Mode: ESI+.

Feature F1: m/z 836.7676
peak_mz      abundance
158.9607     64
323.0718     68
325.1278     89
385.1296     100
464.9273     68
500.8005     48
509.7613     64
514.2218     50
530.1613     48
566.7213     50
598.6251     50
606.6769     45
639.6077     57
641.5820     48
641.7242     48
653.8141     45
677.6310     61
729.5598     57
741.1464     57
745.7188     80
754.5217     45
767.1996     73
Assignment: Best ion formula, uncertain: C52H102NO6+. Some main peaks are unassigned, so the spectrum may be mixed. The spectrum may be mixed. RT = 16.7 min Collision energy 15.

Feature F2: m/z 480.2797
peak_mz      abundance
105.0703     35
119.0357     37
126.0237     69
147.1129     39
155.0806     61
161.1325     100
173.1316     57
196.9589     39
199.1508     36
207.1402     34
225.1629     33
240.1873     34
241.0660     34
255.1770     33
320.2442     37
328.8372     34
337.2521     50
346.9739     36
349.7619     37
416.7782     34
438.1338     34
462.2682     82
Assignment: Best ion formula, uncertain: C22H42NO10+. The call may need more than this one scan. Some main peaks are unassigned, so the spectrum may be mixed. The spectrum may be mixed. RT = 17.2 min Collision energy 15.

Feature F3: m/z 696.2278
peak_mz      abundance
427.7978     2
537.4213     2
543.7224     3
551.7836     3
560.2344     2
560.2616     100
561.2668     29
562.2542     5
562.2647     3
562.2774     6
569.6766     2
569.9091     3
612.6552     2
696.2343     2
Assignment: Tentative formulas, best first: C36H42NO9S2+ (55% of fragment height). The spectrum may be mixed. RT = 17.4 min Collision energy 15.

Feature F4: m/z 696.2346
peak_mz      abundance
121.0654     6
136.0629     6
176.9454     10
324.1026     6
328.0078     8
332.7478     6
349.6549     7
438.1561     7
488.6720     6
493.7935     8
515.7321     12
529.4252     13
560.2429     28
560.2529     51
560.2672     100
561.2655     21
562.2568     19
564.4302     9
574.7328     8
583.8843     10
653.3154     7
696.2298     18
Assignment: Small ions: 121.0654 C8H9O+. Tentative formulas, best first: C38H38N3O8S+ (56% of fragment height). RT = 18.6 min Collision energy 15.

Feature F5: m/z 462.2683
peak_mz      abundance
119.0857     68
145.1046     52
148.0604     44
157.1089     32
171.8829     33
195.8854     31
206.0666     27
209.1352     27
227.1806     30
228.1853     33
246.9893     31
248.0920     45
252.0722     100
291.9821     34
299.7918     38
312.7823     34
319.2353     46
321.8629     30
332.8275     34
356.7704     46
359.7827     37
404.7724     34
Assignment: Small ions: 157.1089 C6H13N4O+, 119.0857 C9H11+. The spectrum may be mixed. RT = 19.8 min Collision energy 15.

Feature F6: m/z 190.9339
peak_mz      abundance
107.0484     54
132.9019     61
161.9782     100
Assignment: Reads as inorganic or metal-containing ion. A better scan would help confirm this. RT = 20.8 min Collision energy 15.

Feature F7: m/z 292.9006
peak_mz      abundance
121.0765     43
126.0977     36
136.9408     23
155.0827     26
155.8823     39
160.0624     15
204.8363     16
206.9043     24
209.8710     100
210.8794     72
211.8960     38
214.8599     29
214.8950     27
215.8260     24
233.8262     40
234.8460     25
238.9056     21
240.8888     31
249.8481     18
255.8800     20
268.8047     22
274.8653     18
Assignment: Unknown. RT = 22.9 min Collision energy 15.

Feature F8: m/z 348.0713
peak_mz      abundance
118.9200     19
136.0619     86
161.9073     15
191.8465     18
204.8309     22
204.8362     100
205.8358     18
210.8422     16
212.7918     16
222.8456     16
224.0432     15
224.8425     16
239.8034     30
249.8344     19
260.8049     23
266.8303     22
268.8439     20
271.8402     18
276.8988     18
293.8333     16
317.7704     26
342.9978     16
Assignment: Best ion formula, uncertain: C10H15N5O7P+. A better scan would help confirm this. Some main peaks are unassigned, so the spectrum may be mixed. The spectrum may be mixed. RT = 24.0 min Collision energy 15.

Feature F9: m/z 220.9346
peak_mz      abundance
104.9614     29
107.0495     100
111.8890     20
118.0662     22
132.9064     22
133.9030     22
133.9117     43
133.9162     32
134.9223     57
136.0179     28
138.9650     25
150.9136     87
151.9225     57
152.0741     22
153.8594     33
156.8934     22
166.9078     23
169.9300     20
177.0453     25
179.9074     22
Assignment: No confident match or formula. RT = 24.4 min Collision energy 15.

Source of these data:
Mass spectrometer: Waters SYNAPT G2-S
